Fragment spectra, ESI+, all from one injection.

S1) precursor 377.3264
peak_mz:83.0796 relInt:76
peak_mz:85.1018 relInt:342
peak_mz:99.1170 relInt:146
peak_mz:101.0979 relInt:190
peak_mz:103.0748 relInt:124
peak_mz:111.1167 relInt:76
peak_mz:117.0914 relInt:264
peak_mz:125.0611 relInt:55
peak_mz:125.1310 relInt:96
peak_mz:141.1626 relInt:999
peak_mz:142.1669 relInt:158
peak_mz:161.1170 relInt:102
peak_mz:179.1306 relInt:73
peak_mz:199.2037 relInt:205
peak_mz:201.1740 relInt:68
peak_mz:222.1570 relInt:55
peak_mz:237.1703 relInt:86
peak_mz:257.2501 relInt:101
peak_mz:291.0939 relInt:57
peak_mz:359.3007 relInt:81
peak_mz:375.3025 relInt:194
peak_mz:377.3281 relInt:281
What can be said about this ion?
C21H45O5+; most likely C21H44O5 as [M+H]+. No structure assigned. A better scan would help confirm this. Eluted at 406 s.
Structure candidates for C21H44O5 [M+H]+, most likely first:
- 0.10 2-[2-[2-(2-tridecoxyethoxy)ethoxy]ethoxy]ethanol, CCCCCCCCCCCCCOCCOCCOCCOCCO
- 0.90 other
Annotated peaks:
- 85.1018: C6H13+
- 99.1170: C7H15+
- 103.0748: C5H11O2+
- 111.1167: C8H15+
- 117.0914: C6H13O2+
- 141.1626: C10H21+
- 161.1170: C8H17O3+
- 237.1703: C11H25O5+ loss of C10H20
- 377.3281: precursor

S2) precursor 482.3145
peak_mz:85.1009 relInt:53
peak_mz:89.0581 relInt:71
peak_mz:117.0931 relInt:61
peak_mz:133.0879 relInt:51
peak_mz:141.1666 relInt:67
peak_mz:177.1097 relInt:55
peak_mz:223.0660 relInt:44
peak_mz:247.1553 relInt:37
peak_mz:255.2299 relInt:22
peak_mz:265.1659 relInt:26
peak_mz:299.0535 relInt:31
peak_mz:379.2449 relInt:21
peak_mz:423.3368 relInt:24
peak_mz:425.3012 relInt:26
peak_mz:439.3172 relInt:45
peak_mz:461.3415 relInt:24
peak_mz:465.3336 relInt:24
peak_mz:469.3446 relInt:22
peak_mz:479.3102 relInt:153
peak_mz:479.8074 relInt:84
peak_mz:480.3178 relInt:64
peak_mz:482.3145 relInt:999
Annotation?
By mass alone: 85.1009 C6H13+. Eluted at 408 s.

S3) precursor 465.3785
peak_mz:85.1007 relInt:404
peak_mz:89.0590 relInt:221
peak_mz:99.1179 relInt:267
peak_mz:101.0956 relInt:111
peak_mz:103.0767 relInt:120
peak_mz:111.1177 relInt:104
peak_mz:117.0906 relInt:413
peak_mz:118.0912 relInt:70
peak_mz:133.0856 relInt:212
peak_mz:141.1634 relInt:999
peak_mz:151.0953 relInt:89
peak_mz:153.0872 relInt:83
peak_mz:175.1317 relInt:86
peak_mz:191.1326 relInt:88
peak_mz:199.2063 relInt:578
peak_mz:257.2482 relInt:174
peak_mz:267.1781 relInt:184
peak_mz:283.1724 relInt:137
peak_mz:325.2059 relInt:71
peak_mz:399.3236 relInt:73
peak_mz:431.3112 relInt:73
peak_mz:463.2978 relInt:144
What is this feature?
C25H53O7+; most likely C25H52O7 as [M+H]+. No structure assigned. A better scan would help confirm this. Eluted at 401 s.
Structure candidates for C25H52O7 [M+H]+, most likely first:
- 0.31 CCCCCCCCCCCCCOCCOCCOCCOCCOCCOCCO
- 0.03 CCCCCCC(CCCCC)COCCOCCOCCOCCOCCOCCO
- 0.03 CCCCCCCC(CCCCC)OCCOCCOCCOCCOCCOCCO
- 0.63 other
Annotated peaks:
- 85.1007: C6H13+
- 101.0956: C6H13O+
- 117.0906: C6H13O2+
- 141.1634: C10H21+
- 151.0953: C6H15O4+
- 175.1317: C9H19O3+
- 257.2482: C16H33O2+

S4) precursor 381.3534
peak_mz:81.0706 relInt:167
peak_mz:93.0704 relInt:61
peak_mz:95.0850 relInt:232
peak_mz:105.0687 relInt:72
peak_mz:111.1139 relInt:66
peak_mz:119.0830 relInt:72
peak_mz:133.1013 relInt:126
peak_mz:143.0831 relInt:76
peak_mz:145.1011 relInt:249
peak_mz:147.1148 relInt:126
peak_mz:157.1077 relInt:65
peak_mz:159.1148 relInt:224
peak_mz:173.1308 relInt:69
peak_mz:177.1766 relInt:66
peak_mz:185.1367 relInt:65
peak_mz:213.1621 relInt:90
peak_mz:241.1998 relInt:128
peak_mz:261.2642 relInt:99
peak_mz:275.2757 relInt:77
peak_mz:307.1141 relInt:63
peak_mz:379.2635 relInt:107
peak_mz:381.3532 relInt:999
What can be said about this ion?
By mass alone: 157.1077 C6H13N4O+, 145.1011 C11H13+, 133.1013 C10H13+, 95.0850 C7H11+, 93.0704 C7H9+. Eluted at 403 s.

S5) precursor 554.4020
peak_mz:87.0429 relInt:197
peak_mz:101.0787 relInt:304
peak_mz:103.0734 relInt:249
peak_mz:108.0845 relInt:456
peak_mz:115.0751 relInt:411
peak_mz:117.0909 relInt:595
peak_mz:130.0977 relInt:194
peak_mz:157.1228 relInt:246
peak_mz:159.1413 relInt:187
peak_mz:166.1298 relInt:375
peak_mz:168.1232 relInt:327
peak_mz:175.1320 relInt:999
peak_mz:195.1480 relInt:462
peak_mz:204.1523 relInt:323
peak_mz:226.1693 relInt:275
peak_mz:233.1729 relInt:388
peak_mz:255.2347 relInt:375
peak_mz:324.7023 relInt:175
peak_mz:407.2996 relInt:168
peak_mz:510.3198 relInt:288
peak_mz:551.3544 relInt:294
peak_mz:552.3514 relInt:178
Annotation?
By mass alone: 157.1228 C9H17O2+, 117.0909 C6H13O2+, 115.0751 C6H11O2+. Eluted at 406 s.

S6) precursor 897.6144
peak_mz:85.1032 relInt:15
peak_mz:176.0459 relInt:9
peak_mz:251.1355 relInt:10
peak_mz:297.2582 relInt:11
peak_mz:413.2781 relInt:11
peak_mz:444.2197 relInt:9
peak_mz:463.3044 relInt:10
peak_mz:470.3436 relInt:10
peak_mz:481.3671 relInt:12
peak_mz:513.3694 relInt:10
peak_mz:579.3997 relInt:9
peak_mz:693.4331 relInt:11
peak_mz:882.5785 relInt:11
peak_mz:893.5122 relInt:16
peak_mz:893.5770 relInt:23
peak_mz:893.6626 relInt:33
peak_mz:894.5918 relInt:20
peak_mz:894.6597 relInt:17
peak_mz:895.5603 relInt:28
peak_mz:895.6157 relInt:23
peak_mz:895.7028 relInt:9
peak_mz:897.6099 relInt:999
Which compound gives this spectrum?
Tentative composition C44H90NaO16+. This ion alone may not settle the call. Eluted at 408 s.

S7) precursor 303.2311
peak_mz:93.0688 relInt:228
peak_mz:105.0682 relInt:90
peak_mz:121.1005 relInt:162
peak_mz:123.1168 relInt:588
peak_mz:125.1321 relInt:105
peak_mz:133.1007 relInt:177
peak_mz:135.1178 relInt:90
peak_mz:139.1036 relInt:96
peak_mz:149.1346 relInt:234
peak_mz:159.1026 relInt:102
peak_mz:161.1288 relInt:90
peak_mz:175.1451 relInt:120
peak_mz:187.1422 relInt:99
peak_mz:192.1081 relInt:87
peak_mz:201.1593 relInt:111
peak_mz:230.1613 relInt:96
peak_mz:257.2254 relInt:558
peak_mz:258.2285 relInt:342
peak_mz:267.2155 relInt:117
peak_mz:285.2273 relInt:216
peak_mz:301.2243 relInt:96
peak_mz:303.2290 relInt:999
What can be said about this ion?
Neutral losses: CH2O2 to 257.2254. By mass alone: 133.1007 C10H13+, 125.1321 C9H17+, 123.1168 C9H15+, 121.1005 C9H13+. Eluted at 405 s.

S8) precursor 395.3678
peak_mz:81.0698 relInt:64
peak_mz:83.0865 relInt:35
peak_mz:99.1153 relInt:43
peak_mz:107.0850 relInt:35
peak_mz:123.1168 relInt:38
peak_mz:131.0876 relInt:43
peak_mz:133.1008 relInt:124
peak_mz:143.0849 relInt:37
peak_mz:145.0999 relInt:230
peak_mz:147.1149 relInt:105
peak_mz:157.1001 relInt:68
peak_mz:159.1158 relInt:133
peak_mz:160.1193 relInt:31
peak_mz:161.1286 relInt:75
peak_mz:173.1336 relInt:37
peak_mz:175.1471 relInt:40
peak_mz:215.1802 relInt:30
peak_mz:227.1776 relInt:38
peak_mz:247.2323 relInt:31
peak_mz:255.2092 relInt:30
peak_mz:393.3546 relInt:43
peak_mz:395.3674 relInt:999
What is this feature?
Ion formula C29H47+; adduct and structure open. A better scan would help confirm this. Eluted at 410 s.

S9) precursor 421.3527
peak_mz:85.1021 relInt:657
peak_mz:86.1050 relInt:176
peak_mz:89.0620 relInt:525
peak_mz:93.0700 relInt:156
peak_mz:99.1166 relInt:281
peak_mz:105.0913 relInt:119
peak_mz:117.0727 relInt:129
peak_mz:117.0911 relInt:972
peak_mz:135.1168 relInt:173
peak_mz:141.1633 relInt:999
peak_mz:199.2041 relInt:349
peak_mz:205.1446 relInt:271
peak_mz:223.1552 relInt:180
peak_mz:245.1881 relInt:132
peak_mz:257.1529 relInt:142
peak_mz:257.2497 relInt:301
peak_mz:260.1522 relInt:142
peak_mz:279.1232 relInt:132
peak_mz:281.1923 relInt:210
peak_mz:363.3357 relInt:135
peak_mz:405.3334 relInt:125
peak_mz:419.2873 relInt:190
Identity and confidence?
Tentative composition C23H49O6+. A better scan would help confirm this. Eluted at 403 s.

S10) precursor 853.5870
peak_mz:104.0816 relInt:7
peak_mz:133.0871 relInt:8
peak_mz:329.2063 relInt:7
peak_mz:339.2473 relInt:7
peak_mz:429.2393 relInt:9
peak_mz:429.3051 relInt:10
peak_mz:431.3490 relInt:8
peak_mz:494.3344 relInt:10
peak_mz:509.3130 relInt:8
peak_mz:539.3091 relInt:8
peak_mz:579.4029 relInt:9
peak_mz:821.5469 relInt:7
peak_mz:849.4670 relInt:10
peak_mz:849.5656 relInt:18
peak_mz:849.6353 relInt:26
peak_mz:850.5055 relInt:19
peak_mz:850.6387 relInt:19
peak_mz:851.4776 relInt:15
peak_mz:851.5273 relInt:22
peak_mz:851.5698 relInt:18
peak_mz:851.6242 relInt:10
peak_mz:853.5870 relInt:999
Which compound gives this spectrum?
Tentative composition C42H86NaO15+. This ion alone may not settle the call. Eluted at 409 s.

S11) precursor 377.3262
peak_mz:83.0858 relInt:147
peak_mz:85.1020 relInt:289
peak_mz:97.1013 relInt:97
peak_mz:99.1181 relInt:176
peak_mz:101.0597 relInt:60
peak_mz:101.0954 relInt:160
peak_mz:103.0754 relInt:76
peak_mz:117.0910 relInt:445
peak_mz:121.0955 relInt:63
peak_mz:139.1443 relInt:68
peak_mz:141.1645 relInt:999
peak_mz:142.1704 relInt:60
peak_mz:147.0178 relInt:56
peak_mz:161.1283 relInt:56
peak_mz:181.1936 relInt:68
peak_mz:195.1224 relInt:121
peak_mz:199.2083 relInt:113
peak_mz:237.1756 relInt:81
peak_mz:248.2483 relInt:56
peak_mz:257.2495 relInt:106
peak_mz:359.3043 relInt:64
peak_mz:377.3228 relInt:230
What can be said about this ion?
Tentative composition C21H45O5+. A better scan would help confirm this. Eluted at 404 s.

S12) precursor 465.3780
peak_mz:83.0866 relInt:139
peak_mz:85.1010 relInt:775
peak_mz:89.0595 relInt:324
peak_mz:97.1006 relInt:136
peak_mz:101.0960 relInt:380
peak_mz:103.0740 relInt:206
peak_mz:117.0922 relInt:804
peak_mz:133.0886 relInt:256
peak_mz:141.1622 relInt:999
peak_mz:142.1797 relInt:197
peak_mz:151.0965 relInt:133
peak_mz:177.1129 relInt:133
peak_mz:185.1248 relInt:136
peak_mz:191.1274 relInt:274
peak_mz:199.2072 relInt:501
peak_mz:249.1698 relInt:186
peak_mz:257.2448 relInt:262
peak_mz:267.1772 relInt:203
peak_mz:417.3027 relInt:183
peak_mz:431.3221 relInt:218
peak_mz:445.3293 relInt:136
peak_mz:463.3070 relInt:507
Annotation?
Tentative composition C25H53O7+. A better scan would help confirm this. Eluted at 402 s.

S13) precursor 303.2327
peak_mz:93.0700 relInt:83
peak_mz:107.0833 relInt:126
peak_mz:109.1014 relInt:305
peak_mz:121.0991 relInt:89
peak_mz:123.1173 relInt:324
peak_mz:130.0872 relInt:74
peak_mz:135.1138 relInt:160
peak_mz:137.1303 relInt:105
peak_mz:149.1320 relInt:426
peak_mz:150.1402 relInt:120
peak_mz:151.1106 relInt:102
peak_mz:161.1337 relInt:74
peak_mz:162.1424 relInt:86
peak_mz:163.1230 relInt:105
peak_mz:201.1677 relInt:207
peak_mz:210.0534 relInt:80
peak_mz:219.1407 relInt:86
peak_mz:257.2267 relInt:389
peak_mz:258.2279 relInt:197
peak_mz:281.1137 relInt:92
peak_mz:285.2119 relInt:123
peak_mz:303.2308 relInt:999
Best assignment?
Ion formula C20H31O2+; adduct and structure open. Eluted at 407 s.

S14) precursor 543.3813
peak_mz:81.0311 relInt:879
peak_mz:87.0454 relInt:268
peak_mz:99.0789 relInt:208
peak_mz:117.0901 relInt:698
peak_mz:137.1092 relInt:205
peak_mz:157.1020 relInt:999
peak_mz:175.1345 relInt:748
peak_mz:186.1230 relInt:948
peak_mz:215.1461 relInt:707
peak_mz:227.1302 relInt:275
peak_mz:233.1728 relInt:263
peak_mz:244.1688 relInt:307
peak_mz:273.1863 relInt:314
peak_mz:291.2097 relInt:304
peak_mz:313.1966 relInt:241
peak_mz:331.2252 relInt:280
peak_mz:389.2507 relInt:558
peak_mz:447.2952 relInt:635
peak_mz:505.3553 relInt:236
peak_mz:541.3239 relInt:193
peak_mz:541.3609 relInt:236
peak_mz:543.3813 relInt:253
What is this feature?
No annotation. Eluted at 410 s.

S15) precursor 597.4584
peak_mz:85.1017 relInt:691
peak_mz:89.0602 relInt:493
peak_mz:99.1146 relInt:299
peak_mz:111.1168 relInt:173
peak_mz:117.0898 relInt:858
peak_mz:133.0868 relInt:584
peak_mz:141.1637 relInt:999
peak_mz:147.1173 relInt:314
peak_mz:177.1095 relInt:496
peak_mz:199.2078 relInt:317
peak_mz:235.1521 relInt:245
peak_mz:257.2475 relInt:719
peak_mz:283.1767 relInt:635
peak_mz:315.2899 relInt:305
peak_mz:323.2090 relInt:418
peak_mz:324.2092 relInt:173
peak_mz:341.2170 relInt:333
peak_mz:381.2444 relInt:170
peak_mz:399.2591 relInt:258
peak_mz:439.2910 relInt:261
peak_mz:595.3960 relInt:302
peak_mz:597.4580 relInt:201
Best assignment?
Tentatively CCCCCCCCCCOCC(C)OCC(C)OCC(C)OCCOCCOCCOCCOCCOCCO or a related isomer (C31H64O10, [M+H]+). Eluted at 399 s.

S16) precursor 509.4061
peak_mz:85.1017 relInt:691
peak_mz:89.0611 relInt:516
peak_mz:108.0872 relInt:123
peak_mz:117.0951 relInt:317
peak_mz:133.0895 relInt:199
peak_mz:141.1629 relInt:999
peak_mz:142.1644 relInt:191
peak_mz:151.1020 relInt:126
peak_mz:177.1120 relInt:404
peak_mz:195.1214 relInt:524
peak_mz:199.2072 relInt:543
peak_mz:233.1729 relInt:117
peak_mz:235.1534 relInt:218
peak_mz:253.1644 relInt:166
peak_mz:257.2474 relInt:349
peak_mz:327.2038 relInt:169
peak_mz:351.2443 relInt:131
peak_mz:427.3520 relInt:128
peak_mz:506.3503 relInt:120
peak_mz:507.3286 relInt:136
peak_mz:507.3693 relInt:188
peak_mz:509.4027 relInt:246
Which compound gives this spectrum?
Tentative composition C27H57O8+. A better scan would help confirm this. Eluted at 401 s.

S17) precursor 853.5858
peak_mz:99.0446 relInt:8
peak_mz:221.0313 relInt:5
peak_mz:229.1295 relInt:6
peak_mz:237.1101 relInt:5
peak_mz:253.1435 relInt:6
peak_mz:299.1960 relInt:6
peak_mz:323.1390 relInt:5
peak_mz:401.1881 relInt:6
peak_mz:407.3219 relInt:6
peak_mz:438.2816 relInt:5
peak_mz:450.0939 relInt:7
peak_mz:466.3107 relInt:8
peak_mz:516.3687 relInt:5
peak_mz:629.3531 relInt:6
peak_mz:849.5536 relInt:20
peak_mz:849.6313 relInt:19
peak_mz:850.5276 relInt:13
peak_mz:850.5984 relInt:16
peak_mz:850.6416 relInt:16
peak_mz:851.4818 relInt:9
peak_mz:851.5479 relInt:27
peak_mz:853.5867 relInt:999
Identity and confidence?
Tentative composition C42H86NaO15+. This ion alone may not settle the call. Eluted at 410 s.

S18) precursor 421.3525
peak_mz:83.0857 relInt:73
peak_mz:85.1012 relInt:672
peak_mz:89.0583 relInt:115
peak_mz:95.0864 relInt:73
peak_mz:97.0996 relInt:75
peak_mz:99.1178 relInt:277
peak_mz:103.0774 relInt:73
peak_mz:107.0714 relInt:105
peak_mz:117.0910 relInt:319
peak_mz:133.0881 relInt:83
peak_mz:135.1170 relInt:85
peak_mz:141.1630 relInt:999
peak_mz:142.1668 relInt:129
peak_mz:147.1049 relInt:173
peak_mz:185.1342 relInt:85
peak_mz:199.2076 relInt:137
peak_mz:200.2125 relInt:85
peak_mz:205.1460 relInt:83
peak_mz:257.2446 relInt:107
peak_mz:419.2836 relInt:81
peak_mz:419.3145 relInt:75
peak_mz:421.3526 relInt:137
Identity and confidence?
C23H49O6+; most likely C23H48O6 as [M+H]+. No structure assigned. A better scan would help confirm this. Eluted at 402 s.
Annotated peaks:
- 83.0857: C6H11+
- 85.1012: C6H13+
- 117.0910: C6H13O2+
- 135.1170: C10H15+
- 141.1630: C10H21+
- 421.3526: precursor

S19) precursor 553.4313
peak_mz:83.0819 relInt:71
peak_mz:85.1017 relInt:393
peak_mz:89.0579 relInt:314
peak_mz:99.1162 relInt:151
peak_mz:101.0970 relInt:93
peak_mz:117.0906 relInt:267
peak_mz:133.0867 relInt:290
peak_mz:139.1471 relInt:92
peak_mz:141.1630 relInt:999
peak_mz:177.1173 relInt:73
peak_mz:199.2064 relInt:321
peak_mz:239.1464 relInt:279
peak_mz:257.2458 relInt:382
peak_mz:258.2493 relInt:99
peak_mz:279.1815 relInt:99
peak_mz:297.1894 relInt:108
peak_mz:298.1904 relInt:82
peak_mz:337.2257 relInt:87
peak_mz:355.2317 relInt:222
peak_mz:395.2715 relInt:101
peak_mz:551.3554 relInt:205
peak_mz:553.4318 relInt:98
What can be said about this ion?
Tentative composition C29H61O9+. A better scan would help confirm this. Eluted at 399 s.
Annotated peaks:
- 85.1017: C6H13+
- 99.1162: C7H15+
- 117.0906: C6H13O2+
- 139.1471: C10H19+
- 141.1630: C10H21+
- 297.1894: C13H29O7+
- 355.2317: C16H35O8+ loss of C13H26O
- 553.4318: precursor

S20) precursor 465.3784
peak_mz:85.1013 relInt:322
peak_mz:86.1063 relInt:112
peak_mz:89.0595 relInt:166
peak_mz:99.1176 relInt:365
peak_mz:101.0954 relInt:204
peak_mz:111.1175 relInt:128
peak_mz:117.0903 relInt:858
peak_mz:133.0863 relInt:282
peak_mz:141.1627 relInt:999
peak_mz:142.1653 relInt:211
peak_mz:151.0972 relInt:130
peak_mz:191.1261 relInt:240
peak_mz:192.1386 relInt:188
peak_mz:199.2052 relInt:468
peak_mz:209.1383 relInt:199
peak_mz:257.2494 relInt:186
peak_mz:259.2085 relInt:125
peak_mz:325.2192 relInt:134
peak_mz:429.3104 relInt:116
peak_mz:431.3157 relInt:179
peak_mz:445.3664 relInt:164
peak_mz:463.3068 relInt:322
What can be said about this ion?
C25H53O7+; most likely C25H52O7 as [M+H]+. No structure assigned. A better scan would help confirm this. Eluted at 401 s.
Structure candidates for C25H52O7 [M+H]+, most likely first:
- 0.31 CCCCCCCCCCCCCOCCOCCOCCOCCOCCOCCO
- 0.03 CCCCCCC(CCCCC)COCCOCCOCCOCCOCCOCCO
- 0.03 CCCCCCCC(CCCCC)OCCOCCOCCOCCOCCOCCO
- 0.63 other
Annotated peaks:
- 85.1013: C6H13+
- 99.1176: C7H15+
- 101.0954: C6H13O+
- 111.1175: C8H15+
- 117.0903: C6H13O2+
- 141.1627: C10H21+
- 199.2052: C13H27O+
- 209.1383: C9H21O5+

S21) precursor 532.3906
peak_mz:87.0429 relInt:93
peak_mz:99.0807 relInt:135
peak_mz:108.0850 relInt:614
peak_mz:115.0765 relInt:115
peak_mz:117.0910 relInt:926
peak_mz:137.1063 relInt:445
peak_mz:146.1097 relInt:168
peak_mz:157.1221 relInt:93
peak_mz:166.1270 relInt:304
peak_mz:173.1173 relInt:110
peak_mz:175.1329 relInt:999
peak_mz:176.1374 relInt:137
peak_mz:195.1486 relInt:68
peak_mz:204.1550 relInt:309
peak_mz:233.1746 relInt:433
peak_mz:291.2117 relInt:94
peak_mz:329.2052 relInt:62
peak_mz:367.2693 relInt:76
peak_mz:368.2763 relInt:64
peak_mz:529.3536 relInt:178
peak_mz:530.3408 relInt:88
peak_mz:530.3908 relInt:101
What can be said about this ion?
By mass alone: 173.1173 C9H17O3+, 157.1221 C9H17O2+, 117.0910 C6H13O2+, 99.0807 C6H11O+. Eluted at 409 s.

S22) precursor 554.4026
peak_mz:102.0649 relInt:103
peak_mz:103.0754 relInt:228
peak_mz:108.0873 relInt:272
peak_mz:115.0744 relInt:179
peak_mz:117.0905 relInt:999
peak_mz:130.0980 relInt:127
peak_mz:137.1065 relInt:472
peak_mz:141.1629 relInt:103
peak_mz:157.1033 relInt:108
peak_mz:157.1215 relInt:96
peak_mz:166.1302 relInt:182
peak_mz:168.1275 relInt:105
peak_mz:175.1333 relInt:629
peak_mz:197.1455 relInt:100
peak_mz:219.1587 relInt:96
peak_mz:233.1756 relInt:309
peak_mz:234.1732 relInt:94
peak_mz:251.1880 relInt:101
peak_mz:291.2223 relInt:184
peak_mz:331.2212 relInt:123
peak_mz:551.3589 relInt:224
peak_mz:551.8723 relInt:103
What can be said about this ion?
By mass alone: 141.1629 C10H21+, 137.1065 C8H13N2+, 103.0754 C5H11O2+. Eluted at 407 s.
